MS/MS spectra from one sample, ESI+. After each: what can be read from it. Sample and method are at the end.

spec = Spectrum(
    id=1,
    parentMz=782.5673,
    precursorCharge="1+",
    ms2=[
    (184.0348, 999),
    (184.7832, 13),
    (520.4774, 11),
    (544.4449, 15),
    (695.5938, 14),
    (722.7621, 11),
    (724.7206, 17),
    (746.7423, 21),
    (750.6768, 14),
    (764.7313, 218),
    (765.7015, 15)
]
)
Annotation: Best ion formula, uncertain: C44H81NO8P+. This scan alone may not settle the call. It comes off at 1135 s.

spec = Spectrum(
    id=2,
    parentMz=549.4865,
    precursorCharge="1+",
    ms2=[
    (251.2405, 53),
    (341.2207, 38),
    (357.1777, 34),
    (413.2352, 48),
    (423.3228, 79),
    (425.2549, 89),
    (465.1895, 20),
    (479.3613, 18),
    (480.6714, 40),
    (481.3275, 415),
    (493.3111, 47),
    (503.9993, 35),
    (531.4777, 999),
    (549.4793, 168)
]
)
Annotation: Best ion formula, uncertain: C35H65O4+. Estimated probability 0.65. It comes off at 1136 s.
Peaks: m/z 531.4777 C35H63O3+

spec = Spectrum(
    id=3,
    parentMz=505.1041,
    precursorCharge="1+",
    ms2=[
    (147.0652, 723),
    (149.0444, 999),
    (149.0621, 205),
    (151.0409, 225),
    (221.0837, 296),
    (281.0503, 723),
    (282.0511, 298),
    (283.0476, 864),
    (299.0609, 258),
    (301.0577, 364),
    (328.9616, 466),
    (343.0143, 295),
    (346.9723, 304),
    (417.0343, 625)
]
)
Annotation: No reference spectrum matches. No formula scored well. By mass alone: 149.0444 C5H9O5+, 147.0652 C6H11O4+. It comes off at 1150 s.

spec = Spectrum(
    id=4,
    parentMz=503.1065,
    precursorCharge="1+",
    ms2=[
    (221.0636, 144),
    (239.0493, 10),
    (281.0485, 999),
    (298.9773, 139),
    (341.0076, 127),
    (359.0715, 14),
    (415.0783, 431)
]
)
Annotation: Likely siloxane background ion. This scan alone may not settle the call. Estimated probability 0.93. It comes off at 1145 s.

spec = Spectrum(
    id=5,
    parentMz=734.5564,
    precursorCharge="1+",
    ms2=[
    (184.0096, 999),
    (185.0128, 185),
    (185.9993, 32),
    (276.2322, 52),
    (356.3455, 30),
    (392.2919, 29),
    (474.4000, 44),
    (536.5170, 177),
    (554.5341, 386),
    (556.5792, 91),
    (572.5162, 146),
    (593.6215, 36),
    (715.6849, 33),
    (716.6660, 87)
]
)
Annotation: Best ion formula, uncertain: C43H76NO8+. This scan alone may not settle the call. It comes off at 1135 s.

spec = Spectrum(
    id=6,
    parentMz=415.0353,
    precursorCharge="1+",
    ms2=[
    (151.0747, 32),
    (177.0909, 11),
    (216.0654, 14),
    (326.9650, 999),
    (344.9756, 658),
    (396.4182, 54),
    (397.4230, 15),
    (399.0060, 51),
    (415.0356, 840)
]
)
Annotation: Likely inorganic or metal-containing ion. Estimated probability 0.80. It comes off at 1142 s.

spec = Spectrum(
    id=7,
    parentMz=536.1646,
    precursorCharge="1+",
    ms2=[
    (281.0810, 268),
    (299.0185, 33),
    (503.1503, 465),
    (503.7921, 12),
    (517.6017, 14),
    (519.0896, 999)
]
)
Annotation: Likely siloxane background ion. This scan alone may not settle the call. Estimated probability 0.93. It comes off at 1141 s.

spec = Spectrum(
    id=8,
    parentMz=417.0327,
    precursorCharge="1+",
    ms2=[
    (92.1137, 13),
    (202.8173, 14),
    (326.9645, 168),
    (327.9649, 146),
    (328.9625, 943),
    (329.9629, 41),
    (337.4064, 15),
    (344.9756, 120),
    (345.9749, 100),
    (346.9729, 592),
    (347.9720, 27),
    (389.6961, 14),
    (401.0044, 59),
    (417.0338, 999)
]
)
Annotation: Likely inorganic or metal-containing ion. Estimated probability 0.80. It comes off at 1147 s.

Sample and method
Source given for the study: soil microbial community
Mass spectrometer: LTQ Orbitrap Velos Pro
Sample: method: LC-MS/MS positive mode, reversed-phase lipidomics; material: arid grassland soil; treatment: rewetting with water to 19% gravimetric water; time: 180 min after wet-up
Study: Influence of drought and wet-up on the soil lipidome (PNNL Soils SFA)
Tags: soil lipidomics, drought, wet-up
